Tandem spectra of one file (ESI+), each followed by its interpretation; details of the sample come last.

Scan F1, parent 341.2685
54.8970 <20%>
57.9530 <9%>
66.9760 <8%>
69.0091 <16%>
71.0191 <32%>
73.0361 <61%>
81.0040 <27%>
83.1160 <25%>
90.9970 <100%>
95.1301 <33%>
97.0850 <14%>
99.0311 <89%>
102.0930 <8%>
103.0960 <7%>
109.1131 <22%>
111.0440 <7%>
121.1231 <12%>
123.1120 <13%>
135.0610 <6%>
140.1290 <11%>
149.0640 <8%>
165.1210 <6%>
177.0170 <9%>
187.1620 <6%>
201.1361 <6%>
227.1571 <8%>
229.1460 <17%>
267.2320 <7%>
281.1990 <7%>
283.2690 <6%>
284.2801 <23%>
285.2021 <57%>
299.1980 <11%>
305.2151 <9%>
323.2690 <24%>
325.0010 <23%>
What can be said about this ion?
Ion formula probably C20H37O4+. Some main peaks are unassigned, so the spectrum may be mixed. It comes off at 17.9 min.

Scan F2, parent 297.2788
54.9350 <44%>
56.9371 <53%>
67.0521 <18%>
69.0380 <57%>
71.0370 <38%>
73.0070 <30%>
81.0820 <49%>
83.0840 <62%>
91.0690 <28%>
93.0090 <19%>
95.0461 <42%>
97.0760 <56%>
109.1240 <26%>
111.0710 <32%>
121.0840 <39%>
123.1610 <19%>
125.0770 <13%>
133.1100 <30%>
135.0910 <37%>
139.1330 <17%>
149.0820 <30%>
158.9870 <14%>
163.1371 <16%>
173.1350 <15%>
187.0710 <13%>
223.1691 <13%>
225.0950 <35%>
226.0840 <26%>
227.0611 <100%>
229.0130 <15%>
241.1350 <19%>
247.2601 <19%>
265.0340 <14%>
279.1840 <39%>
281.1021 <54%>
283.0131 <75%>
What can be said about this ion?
Composition C19H37O2+; not identified further. This scan alone may not settle the call. Some main peaks are unassigned, so the spectrum may be mixed. It comes off at 17.9 min.

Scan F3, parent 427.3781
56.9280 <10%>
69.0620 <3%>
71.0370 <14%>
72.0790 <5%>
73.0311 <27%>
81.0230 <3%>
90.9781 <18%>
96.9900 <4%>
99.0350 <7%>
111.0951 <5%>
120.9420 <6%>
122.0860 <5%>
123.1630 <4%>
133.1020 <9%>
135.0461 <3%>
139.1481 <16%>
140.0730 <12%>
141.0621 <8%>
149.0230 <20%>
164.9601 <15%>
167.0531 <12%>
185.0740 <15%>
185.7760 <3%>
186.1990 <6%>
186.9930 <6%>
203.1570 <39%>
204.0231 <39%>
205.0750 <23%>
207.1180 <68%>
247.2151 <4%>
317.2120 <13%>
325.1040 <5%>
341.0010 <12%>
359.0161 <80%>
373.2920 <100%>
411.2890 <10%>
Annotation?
Composition C26H51O4+; not identified further. This scan alone may not settle the call. Some main peaks are unassigned, so the spectrum may be mixed. It comes off at 17.9 min.

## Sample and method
Organism: Homo sapiens
Mass spectrometer: Orbitrap Eclipse
Sample: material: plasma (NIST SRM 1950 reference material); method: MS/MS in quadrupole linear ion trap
Title: Maximizing MS/MS Acquisition for Lipidomics Using Capillary Separation and Orbitrap Tribrid Mass Spectrometer
Keywords: lipidomics, nanoLC, tribrid instrument
